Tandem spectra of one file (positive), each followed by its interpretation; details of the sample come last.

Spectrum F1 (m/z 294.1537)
157.049 [100] = C7H9O4+
115.039 [17] = C5H7O3+
129.018 [11] = C5H5O4+
133.050 [6] = C5H9O4+
-> [M+NH4]+ of C12H20O7, probably Triethyl citrate, CCOC(=O)CC(O)(CC(=O)OCC)C(=O)OCC. Retention time: 317 s.
Chance of each structure for C12H20O7 [M+NH4]+: Triethyl citrate, CCOC(=O)CC(O)(CC(=O)OCC)C(=O)OCC 0.88 | not listed 0.12

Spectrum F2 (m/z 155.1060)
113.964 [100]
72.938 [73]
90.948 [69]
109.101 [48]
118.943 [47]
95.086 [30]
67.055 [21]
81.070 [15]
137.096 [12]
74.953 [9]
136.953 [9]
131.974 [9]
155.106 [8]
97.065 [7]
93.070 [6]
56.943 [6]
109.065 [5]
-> C9H15O2+; most likely C9H14O2 as [M+H]+. No structure assigned. Much of the strong signal is not assigned to this ion. Retention time: 324 s.

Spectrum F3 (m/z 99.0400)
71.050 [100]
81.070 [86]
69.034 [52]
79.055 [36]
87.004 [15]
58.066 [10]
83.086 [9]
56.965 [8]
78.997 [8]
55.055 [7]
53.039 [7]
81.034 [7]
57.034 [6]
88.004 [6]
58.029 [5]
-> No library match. Formula: undetermined. Retention time: 326 s.

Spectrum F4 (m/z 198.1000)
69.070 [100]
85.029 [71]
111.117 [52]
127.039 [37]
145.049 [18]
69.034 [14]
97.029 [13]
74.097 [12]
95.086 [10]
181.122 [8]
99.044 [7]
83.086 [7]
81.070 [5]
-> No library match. Formula: undetermined. By mass alone: 95.086 C7H11+, 74.097 C4H12N+, 69.070 C5H9+. Retention time: 325 s.

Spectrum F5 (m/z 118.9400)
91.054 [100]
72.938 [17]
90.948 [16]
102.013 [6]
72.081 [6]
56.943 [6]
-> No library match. Formula: undetermined. Retention time: 321 s.

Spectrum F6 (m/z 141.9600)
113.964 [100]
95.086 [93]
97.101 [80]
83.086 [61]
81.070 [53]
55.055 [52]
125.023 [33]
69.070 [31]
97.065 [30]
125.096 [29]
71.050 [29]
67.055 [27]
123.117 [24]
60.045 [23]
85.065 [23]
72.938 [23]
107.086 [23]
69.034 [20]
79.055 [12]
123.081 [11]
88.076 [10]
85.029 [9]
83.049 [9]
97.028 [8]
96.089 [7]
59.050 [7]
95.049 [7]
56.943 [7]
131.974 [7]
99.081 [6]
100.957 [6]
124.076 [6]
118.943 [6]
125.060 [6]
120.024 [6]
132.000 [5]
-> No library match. Formula: undetermined. Retention time: 321 s.

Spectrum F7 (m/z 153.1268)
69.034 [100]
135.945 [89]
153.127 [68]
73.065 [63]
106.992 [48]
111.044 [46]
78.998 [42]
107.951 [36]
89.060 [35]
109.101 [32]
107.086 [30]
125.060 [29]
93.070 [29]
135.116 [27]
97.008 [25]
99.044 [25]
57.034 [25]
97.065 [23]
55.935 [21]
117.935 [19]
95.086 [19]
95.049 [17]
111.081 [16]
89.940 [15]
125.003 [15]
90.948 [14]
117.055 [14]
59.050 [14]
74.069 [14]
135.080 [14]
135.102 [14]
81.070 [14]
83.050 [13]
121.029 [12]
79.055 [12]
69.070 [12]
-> C10H17O+; most likely C10H16O as [M+H]+. No structure assigned. Retention time: 325 s.

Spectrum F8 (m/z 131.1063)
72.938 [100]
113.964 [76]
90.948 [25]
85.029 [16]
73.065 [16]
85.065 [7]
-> C7H15O2+; most likely C7H14O2 as [M+H]+. No structure assigned. Much of the strong signal is not assigned to this ion. Retention time: 323 s.

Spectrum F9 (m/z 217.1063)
69.070 [100] = C5H9+
173.080 [67] = C8H13O4+ (C2H4O lost)
155.070 [64] = C8H11O3+ (C2H6O2 lost)
111.117 [62] = C8H15+
217.106 [46] = precursor
111.044 [36] = C6H7O2+
89.060 [12] = C4H9O2+
83.050 [12] = C5H7O+
176.985 [11]
101.060 [10] = C5H9O2+
55.055 [7] = C4H7+
71.086 [4] = C5H11+
73.065 [4] = C4H9O+
-> C10H17O5+; most likely C10H16O5 as [M+H]+. No structure assigned. Retention time: 322 s.
Chance of each structure: Lactone G (AA-DEG), O=C1CCCCC(=O)OCCOCCO1 as [M+H]+ 0.30 | bis(2-hydroxyethyl) hexanedioate, O=C(CCCCC(=O)OCCO)OCCO as [M+H-H2O]+ 0.10 | 6-[2-(2-hydroxyethoxy)ethoxy]-6-oxohexanoic acid, O=C(O)CCCCC(=O)OCCOCCO as [M+H-H2O]+ 0.03 | not listed 0.57

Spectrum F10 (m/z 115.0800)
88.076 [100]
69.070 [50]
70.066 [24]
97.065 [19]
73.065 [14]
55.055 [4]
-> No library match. Formula: undetermined. Retention time: 323 s.

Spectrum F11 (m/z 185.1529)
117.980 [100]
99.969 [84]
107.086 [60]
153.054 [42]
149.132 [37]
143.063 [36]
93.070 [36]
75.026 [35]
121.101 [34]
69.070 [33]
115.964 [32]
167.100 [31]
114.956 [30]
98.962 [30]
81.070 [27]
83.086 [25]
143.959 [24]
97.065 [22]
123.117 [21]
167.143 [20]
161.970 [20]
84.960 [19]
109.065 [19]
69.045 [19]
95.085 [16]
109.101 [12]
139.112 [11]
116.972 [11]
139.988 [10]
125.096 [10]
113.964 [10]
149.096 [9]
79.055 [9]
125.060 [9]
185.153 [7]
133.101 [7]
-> C11H21O2+; most likely C11H20O2 as [M+H]+. No structure assigned. Much of the strong signal is not assigned to this ion. Retention time: 323 s.

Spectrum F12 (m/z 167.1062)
107.086 [100] = C8H11+ (C2H4O2 lost)
123.117 [60] = C9H15+ (CO2 lost)
109.101 [40] = C8H13+ (C2H2O2 lost)
81.070 [35] = C6H9+ (C4H6O2 lost)
93.070 [35] = C7H9+ (C3H6O2 lost)
109.065 [35] = C7H9O+ (C3H6O lost)
133.101 [33]
151.111 [32]
95.086 [27] = C7H11+ (C3H4O2 lost)
99.044 [22] = C5H7O2+ (C5H8 lost)
128.951 [19]
123.080 [19] = C8H11O+ (C2H4O lost)
91.055 [18] = C7H7+ (C3H8O2 lost)
69.034 [17] = C4H5O+ (C6H10O lost)
117.055 [15]
105.070 [9] = C8H9+ (C2H6O2 lost)
111.080 [9] = C7H11O+ (C3H4O lost)
67.055 [8] = C5H7+
71.050 [7] = C4H7O+ (C6H8O lost)
151.075 [7] = C9H11O2+ (CH4 lost)
57.034 [6] = C3H5O+
95.049 [6] = C6H7O+ (C4H8O lost)
128.020 [6]
85.029 [5] = C4H5O2+ (C6H10 lost)
141.054 [5]
79.055 [5] = C6H7+ (C4H8O2 lost)
124.120 [5]
111.044 [5] = C6H7O2+ (C4H8 lost)
127.039 [5]
81.034 [4] = C5H5O+ (C5H10O lost)
135.066 [4]
109.029 [4] = C6H5O2+ (C4H10 lost)
-> C10H15O2+; most likely C10H14O2 as [M+H]+. No structure assigned. Retention time: 321 s.
Chance of each structure for C10H14O2 [M+H]+: Nepetalactone, CC1=COC(=O)C2C(C)CCC12 0.07 | Wine lactone, CC1=CC2OC(=O)C(C)C2CC1 0.04 | not listed 0.89

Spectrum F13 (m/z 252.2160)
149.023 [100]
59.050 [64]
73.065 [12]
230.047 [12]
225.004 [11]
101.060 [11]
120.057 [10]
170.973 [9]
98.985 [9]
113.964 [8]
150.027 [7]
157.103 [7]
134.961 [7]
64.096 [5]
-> Ion formula probably C12H30NO4+. The call may need more than this one scan. Much of the strong signal is not assigned to this ion. Retention time: 315 s.

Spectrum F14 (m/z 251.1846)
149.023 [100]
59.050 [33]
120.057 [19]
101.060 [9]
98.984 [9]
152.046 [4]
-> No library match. Formula: undetermined. By mass alone: 59.050 C3H7O+. Retention time: 325 s.

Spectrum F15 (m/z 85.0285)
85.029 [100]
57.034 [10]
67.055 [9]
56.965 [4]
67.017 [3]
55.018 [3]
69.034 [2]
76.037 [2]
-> Ion formula probably C4H5O2+. Possibly formed in the source. Retention time: 317 s.

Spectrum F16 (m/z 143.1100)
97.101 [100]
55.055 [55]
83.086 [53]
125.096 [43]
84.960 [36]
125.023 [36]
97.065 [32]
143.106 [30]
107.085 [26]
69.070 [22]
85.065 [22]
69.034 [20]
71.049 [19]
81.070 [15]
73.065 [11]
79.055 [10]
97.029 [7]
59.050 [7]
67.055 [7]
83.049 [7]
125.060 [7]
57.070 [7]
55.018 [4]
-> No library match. Formula: undetermined. Retention time: 318 s.

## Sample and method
Listed for the study as a whole: Bacteria, Fungi
Instrument: Q Exactive Plus
Study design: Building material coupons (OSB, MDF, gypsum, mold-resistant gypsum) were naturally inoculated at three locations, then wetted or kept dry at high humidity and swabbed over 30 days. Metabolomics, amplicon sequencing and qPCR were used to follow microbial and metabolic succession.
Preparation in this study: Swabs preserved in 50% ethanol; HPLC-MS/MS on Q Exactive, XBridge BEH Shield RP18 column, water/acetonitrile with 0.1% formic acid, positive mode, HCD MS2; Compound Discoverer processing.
Material: building material coupon swab
Setting: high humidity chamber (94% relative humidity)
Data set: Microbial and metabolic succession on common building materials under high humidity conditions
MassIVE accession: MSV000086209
